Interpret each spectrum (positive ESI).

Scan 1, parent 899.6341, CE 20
89.0602;18  103.0758;10(C5H11O2+)  177.1096;12  414.3042;31  432.3127;77(C26H42NO4+)  433.3141;20  450.3210;100(C26H44NO5+)  451.3252;36  627.5347;28  899.6339;39(C52H87N2O10+ (precursor))
Annotation: Ion formula probably C52H87N2O10+. (p = 0.66). Retention time: 252 s.

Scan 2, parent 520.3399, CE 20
86.0967;3  104.1076;43(C5H14NO+)  105.1101;2  184.0714;100(C5H15NO4P+)  185.0743;4  258.1107;1  502.3329;2  504.3451;2  520.3409;55(C26H51NO7P+ (precursor))
Annotation: Ion C26H51NO7P+, likely [M+H]+ of C26H50NO7P; structure open. Class: Glycerophospholipids. (p = 0.97). Retention time: 264 s.

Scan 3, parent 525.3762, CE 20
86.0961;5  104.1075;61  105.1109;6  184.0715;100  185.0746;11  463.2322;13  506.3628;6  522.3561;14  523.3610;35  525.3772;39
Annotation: The ion is C26H55NO7P+. What was isolated is the M+1 isotope of that ion. (p = 0.92). Retention time: 265 s.

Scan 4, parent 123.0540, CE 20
80.0504;67(C5H6N+ (loss of HNCO))  84.0443;58(C4H6NO+ (loss of C2HN))  123.0545;100(C6H7N2O+ (precursor))
Annotation: Ion formula probably C6H7N2O+. This scan alone may not settle the call. (p = 0.90). Retention time: 273 s.
Candidates for C6H6N2O [M+H]+, with the chance of each: Nicotinamide, NC(=O)c1cccnc1: 13%; Isonicotinamide, NC(=O)c1ccncc1: 5%; not listed: 82%

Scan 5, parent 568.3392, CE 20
104.1076;50(C5H14NO+)  153.0649;11  184.0712;58(C5H15NO4P+)  568.3421;100(C30H51NO7P+ (precursor))
Annotation: A weak lead: LPC 22:6, C30H50NO7P, [M+H]+. (p = 0.68). Retention time: 277 s.

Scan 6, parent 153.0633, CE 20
67.0418;6  80.0495;6(C5H6N+ (loss of C2H3NO2))  82.0661;5(C5H8N+ (loss of C2HNO2))  92.0498;18(C6H6N+ (loss of CH3NO2))  108.0442;24(C6H6NO+ (loss of CH3NO))  109.0764;10(C6H9N2+ (loss of CO2))  110.0598;15(C6H8NO+ (loss of HNCO))  128.0707;5  136.0372;54(C7H6NO2+ (loss of NH3))  153.0645;100(C7H9N2O2+ (precursor))
Annotation: [M+H]+ of C7H8N2O2; best candidate, uncertain: N1-Methyl-2-pyridone-5-carboxamide, Cn1cc(C(N)=O)ccc1=O. (p = 0.63). Retention time: 287 s.
Candidates for C7H8N2O2 [M+H]+, with the chance of each: N1-Methyl-2-pyridone-5-carboxamide, Cn1cc(C(N)=O)ccc1=O: 63%; N1-Methyl-4-pyridone-3-carboxamide, Cn1ccc(=O)c(C(N)=O)c1: 6%; not listed: 31%

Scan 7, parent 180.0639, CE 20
77.0386;12(C6H5+)  78.0344;7(C5H4N+)  95.0499;7(C6H7O+ (loss of C3H3NO2))  96.0444;12(C5H6NO+ (loss of C4H4O2))  105.0340;100(C7H5O+ (loss of C2H5NO2))  106.0380;8  124.0377;6(C6H6NO2+ (loss of C3H4O))  135.0544;14
Annotation: [M+H]+ of C9H9NO3; best candidate, uncertain: Hippuric acid, O=C(O)CNC(=O)c1ccccc1. This scan alone may not settle the call. (p = 0.62). Retention time: 305 s.
Candidates for C9H9NO3 [M+H]+, with the chance of each: Hippuric acid, O=C(O)CNC(=O)c1ccccc1: 62%; not listed: 38%

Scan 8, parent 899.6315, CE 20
89.0597;30  103.0759;18(C5H11O2+)  133.0847;26  147.1006;19(C7H15O3+)  414.3012;34(C26H40NO3+)  432.3112;56(C26H42NO4+)  433.3165;33  450.3219;100(C26H44NO5+)  451.3253;24  899.6301;35(C52H87N2O10+ (precursor))
Annotation: Ion formula probably C52H87N2O10+. (p = 0.66). Retention time: 311 s.

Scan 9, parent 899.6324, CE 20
89.0601;14  103.0755;10(C5H11O2+)  133.0849;16  414.3031;32  415.3024;9  432.3114;71(C26H42NO4+)  433.3161;22  450.3226;100(C26H44NO5+)  451.3242;31  899.6349;51(C52H87N2O10+ (precursor))
Annotation: Ion formula probably C52H87N2O10+. (p = 0.66). Retention time: 314 s.

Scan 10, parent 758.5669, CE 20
89.0599;31  101.0962;8(C6H13O+)  103.0755;15(C5H11O2+)  133.0838;35  147.0998;18(C7H15O3+)  177.1101;12  184.0718;58(C5H15NO4P+)  191.1267;10(C9H19O4+)  756.5327;8  758.5704;100(C42H81NO8P+ (precursor))
Annotation: Ion formula probably C42H81NO8P+. (p = 0.69) The spectrum may be mixed. Retention time: 319 s.

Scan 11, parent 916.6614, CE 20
89.0600;30  133.0852;23  147.0999;17  177.1100;16  432.3127;24(C26H42NO4+)  450.3210;100  451.3252;31  467.3482;35  899.6313;49(C52H87N2O10+ (loss of NH3))  900.6339;26(C51H86N3O10+ (loss of CH4))
Annotation: Ion formula probably C52H90N3O10+. Another ion of the same compound would help confirm this. (p = 0.65) The spectrum may be mixed. Retention time: 320 s.

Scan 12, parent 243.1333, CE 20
69.0702;16(C5H9+)  84.0449;47(C4H6NO+)  101.0711;14(C4H9N2O+)  129.0647;13(C5H9N2O2+)  130.0487;100(C5H8NO3+)  147.0755;19(C5H11N2O3+ (loss of C6H8O))
Annotation: Ion C11H19N2O4+, likely [M+H]+ of C11H18N2O4; structure open. Class: Carboxylic acids and derivatives. This scan alone may not settle the call. (p = 0.80). Retention time: 323 s.
Candidates for C11H18N2O4 [M+H]+, with the chance of each: Pyroglutamylleucine, CC(C)CC(NC(=O)C1CCC(=O)N1)C(=O)O: 21%; not listed: 79%

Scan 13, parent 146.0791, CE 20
69.0338;4(C4H5O+ (loss of C2H7NO2))  84.0816;11(C5H10N+ (loss of CH2O3))  86.0606;100(C4H8NO+ (piece *CCNC(C)=O))  87.0446;7(C4H7O2+ (piece *CCCC(=O)O))  87.0636;4  146.0798;5(C6H12NO3+ (precursor))
Annotation: Likely 4-acetamidobutanoate, CC(=O)NCCCC(=O)O (C6H11NO3, [M+H]+). (p = 0.76). Retention time: 332 s.
Candidates for C6H11NO3 [M+H]+, with the chance of each: 4-acetamidobutanoate, CC(=O)NCCCC(=O)O: 76%; not listed: 24%

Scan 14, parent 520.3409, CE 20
86.0967;3  104.1075;55(C5H14NO+)  105.1111;3  124.9987;1  184.0716;100(C5H15NO4P+)  185.0749;5  258.1100;2  502.3306;3  504.3451;2  520.3411;57(C26H51NO7P+ (precursor))
Annotation: Ion C26H51NO7P+, likely [M+H]+ of C26H50NO7P; structure open. (p = 0.97). Retention time: 334 s.

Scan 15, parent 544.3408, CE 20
86.0967;3  104.1076;62(C5H14NO+)  105.1114;4  124.9986;1  184.0715;82(C5H15NO4P+)  185.0750;4  258.1108;2  526.3306;6(C28H49NO6P+ (loss of H2O))  542.3226;3  544.3408;100(C28H51NO7P+ (precursor))
Annotation: Probably LPC 20:4, C28H50NO7P, as [M+H]+. (p = 0.88). Retention time: 335 s.

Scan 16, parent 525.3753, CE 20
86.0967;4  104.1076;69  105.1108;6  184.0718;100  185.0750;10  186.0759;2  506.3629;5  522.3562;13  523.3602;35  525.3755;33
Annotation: The ion is C26H55NO7P+. What was isolated is the M+1 isotope of that ion. (p = 0.98). Retention time: 336 s.

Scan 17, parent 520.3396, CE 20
86.0966;3  104.1075;64(C5H14NO+)  105.1105;3  184.0715;100(C5H15NO4P+)  185.0751;4  258.1107;2  502.3309;3  504.3461;2  518.3242;2  520.3411;65(C26H51NO7P+ (precursor))
Annotation: Ion C26H51NO7P+, likely [M+H]+ of C26H50NO7P; structure open. Class: Glycerophospholipids. (p = 0.97). Retention time: 337 s.

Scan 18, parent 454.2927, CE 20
155.0079;14  282.2797;7(C18H36NO+)  313.2752;100(C19H37O3+)  314.2776;23  337.2763;8  339.2878;6  419.2591;6(C21H40O6P+ (loss of H2O + NH3))  436.2837;20(C21H43NO6P+ (loss of H2O))  437.2861;7  454.2939;65(C21H45NO7P+ (precursor))
Annotation: A weak lead: LPE 16:0, C21H44NO7P, [M+H]+. (p = 0.60). Retention time: 344 s.

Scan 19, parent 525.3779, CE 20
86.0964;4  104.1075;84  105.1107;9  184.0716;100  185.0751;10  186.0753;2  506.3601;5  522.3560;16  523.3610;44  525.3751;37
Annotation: The ion is C26H55NO7P+. Class: Glycerophospholipids. What was isolated is the M+1 isotope of that ion. (p = 0.96). Retention time: 349 s.

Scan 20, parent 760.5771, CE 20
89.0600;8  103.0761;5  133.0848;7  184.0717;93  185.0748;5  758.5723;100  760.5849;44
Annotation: The ion is C42H83NO8P+. This scan alone may not settle the call. Retention time: 351 s.

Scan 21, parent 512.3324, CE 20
86.0967;4(C5H12N+)  104.1076;55(C5H14NO+)  105.1105;4  184.0717;58(C5H15NO4P+)  185.0734;3  258.1124;2  492.3443;3  494.3270;4(C24H49NO7P+ (loss of H2O))  510.3556;50  512.3365;100(C24H51NO8P+ (precursor))
Annotation: A weak lead: LPC 16:0;O, C24H50NO8P, [M+H]+. (p = 0.84). Retention time: 355 s.

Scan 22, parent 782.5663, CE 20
89.0606;9  184.0717;95(C5H15NO4P+)  780.5554;9  782.5689;100(C44H81NO8P+ (precursor))
Annotation: Ion C44H81NO8P+, likely [M+H]+ of C44H80NO8P; structure open. (p = 0.82). Retention time: 356 s.

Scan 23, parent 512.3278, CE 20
86.0969;9(C5H12N+)  104.1078;96(C5H14NO+)  105.1111;5  184.0714;100(C5H15NO4P+)  185.0749;9  258.1096;4  492.3461;5  494.3243;10(C24H49NO7P+ (loss of H2O))  510.3560;91
Annotation: A weak lead: LPC 16:0;O, C24H50NO8P, [M+H]+. (p = 0.84). Retention time: 359 s.

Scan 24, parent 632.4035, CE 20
385.3123;100  386.3128;33  403.3246;76  404.3285;33  520.3414;44(C26H50NO9+)  597.3715;30  615.3754;50(C32H55O11+ (loss of NH3))  616.3768;40
Annotation: Ion formula probably C32H58NO11+. Class: Steroids and steroid derivatives. (p = 0.79). Retention time: 359 s.

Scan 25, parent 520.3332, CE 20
86.0969;4  104.1077;82(C5H14NO+)  105.1109;4  184.0718;100(C5H15NO4P+)  185.0750;4  258.1108;2  502.3321;4(C26H49NO6P+ (loss of H2O))  503.3329;1  504.3449;3  518.3242;2
Annotation: Ion C26H51NO7P+, likely [M+H]+ of C26H50NO7P; structure open. (p = 0.97). Retention time: 389 s.

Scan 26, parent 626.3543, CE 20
414.3015;100(C26H40NO3+)  432.3163;33  450.3209;30(C26H44NO5+)
Annotation: Ion formula probably C32H52NO11+. This scan alone may not settle the call. (p = 0.72). Retention time: 398 s.
Candidates for C32H51NO11 [M+H]+, with the chance of each: Glycochenodeoxycholic acid 3-glucuronide, CC(CCC(=O)NCC(=O)O)C1CCC2C3C(O)CC4CC(OC5OC(C(=O)O)C(O)C(O)C5O)CCC4(C)C3CCC12C: 18%; not listed: 82%

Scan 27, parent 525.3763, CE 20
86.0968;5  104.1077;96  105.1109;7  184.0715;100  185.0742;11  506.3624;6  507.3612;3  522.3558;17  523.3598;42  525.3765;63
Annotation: The ion is C26H55NO7P+. Class: Glycerophospholipids. What was isolated is the M+1 isotope of that ion. (p = 0.98). Retention time: 438 s.

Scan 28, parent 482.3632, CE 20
104.1076;100(C5H14NO+)  184.0718;44(C5H15NO4P+)  480.3463;31  482.3615;75(C24H53NO6P+ (precursor))
Annotation: Ion C24H53NO6P+, likely [M+H]+ of C24H52NO6P; structure open. (p = 0.98). Retention time: 442 s.

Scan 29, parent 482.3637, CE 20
104.1080;100(C5H14NO+)  184.0721;48(C5H15NO4P+)  480.3410;38  482.3620;73(C24H53NO6P+ (precursor))
Annotation: Ion C24H53NO6P+, likely [M+H]+ of C24H52NO6P; structure open. (p = 0.98). Retention time: 446 s.

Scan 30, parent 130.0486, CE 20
73.0651;9  84.0448;100(C4H6NO+ (loss of CH2O2))  85.0478;7  86.0964;18  130.0496;6(C5H8NO3+ (precursor))
Annotation: Ion C5H8NO3+, likely [M+H]+ of C5H7NO3; structure open. (p = 0.85). Retention time: 450 s.
Candidates for C5H7NO3 [M+H]+, with the chance of each: Pyroglutamic acid, O=C1CCC(C(=O)O)N1: 22%; 4-hydroxy-2,3-dihydro-1H-pyrrole-2-carboxylic acid, O=C(O)C1CC(O)=CN1: 7%; 3,4-dihydro-2H-1,4-oxazine-3-carboxylic acid, O=C(O)C1COC=CN1: 5%; not listed: 66%

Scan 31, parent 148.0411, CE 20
84.0450;100(C4H6NO+ (loss of CH4OS))  85.0110;53(C4H5S+ (loss of CH5NO2))  86.9910;26(C3H3OS+ (loss of C2H7NO))  102.0386;25(C4H8NS+ (loss of CH2O2))  130.0493;61
Annotation: Ion C5H10NO2S+, likely [M+H]+ of C5H9NO2S; structure open. This scan alone may not settle the call. (p = 0.72). Retention time: 452 s.

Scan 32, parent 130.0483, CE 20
73.0648;4  84.0447;100(C4H6NO+ (loss of CH2O2))  85.0476;6  86.0967;13  130.0487;8(C5H8NO3+ (precursor))
Annotation: Ion C5H8NO3+, likely [M+H]+ of C5H7NO3; structure open. (p = 0.86). Retention time: 455 s.
Candidates for C5H7NO3 [M+H]+, with the chance of each: Pyroglutamic acid, O=C1CCC(C(=O)O)N1: 22%; 4-hydroxy-2,3-dihydro-1H-pyrrole-2-carboxylic acid, O=C(O)C1CC(O)=CN1: 7%; 3,4-dihydro-2H-1,4-oxazine-3-carboxylic acid, O=C(O)C1COC=CN1: 5%; not listed: 66%

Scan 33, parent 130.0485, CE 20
73.0641;3  84.0447;100(C4H6NO+ (loss of CH2O2))  85.0474;7  86.0971;6  130.0480;9(C5H8NO3+ (precursor))
Annotation: Ion C5H8NO3+, likely [M+H]+ of C5H7NO3; structure open. (p = 0.86). Retention time: 457 s.
Candidates for C5H7NO3 [M+H]+, with the chance of each: Pyroglutamic acid, O=C1CCC(C(=O)O)N1: 22%; 4-hydroxy-2,3-dihydro-1H-pyrrole-2-carboxylic acid, O=C(O)C1CC(O)=CN1: 7%; 3,4-dihydro-2H-1,4-oxazine-3-carboxylic acid, O=C(O)C1COC=CN1: 5%; not listed: 66%

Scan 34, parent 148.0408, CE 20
84.0450;100(C4H6NO+ (loss of CH4OS))  85.0111;37(C4H5S+ (loss of CH5NO2))  86.9904;23(C3H3OS+ (loss of C2H7NO))  102.0378;30(C4H8NS+ (loss of CH2O2))  130.0494;59  131.0150;40(C5H7O2S+ (loss of NH3))  148.0411;22(C5H10NO2S+ (precursor))
Annotation: Ion C5H10NO2S+, likely [M+H]+ of C5H9NO2S; structure open. (p = 0.85). Retention time: 458 s.

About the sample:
Source: Homo sapiens
Acquired on: Bruker Impact II QqTOF
Clinical group: compensated NAFLD-related cirrhosis
Material: serum
Method: HILIC; SeQuant ZIC-pHILIC Column; Bruker Impact II QqTOF
Sample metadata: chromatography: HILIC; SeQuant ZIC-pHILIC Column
Dataset: Cirrhosis-related metabolomics study
